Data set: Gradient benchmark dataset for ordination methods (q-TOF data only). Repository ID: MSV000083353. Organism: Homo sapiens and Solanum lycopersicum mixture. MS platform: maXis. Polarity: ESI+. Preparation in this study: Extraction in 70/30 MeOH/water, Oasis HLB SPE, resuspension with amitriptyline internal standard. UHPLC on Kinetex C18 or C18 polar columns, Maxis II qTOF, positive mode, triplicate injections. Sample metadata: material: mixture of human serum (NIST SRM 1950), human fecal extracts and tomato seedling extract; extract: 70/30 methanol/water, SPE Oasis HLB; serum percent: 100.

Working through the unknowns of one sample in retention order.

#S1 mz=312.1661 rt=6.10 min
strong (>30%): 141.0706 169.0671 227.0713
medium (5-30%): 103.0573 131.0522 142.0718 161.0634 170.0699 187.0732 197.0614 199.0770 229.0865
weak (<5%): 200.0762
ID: Ion formula probably C16H26NO3S+. (p = 0.63).
Peak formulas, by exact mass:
- 103.0573 C5H11S+
- 131.0522 C6H11OS+
- 141.0706 C11H9+
- 161.0634 C7H13O2S+
- 169.0671 C9H13OS+
- 197.0614 C10H13O2S+
- 199.0770 C10H15O2S+
- 200.0762 C9H14NO2S+
- 227.0713 C11H15O3S+ (loss of C5H11N)
- 229.0865 C11H17O3S+ (loss of C5H9N)

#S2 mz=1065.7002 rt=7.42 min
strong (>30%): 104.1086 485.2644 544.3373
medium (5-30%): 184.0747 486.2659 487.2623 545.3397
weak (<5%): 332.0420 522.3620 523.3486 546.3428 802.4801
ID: Ion formula C52H104N2NaO14P2+; adduct and structure open. Some main peaks are unassigned, so the spectrum may be mixed.

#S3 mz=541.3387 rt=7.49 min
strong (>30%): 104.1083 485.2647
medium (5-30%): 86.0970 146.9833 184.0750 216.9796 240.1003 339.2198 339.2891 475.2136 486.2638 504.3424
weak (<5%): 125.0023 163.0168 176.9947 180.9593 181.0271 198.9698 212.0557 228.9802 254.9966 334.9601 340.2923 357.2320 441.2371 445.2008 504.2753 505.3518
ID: Ion formula probably C30H45N4O5+. This spectrum alone may not be enough to confirm it. Some main peaks are unassigned, so the spectrum may be mixed.

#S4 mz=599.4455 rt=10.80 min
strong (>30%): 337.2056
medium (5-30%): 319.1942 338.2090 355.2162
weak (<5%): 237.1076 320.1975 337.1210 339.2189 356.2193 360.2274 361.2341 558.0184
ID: Ion formula probably C36H64KO4+. Another ion of the same compound would help confirm this. Some main peaks are unassigned, so the spectrum may be mixed.

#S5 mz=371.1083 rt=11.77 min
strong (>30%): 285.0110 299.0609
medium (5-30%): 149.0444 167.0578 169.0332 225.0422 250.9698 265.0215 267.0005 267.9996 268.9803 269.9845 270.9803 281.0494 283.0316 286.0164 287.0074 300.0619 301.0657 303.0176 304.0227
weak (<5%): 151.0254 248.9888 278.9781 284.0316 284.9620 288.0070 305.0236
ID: Likely siloxane background ion. (p = 0.95)

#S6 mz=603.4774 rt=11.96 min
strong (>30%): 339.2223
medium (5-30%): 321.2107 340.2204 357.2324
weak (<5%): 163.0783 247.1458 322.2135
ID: Ion formula probably C36H68KO4+. Another ion of the same compound would help confirm this. Some main peaks are unassigned, so the spectrum may be mixed.

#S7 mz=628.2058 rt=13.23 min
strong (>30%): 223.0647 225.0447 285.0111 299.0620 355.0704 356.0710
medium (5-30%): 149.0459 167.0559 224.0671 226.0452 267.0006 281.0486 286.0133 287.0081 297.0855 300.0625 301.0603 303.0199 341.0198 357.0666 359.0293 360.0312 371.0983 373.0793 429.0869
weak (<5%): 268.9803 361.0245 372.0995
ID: Likely siloxane background ion. (p = 0.95)

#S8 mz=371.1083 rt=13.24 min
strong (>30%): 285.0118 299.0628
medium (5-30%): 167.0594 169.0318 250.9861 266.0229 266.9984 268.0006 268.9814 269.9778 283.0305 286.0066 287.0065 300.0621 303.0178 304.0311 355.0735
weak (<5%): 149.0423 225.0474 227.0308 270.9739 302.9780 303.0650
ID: Likely siloxane background ion. (p = 0.95)
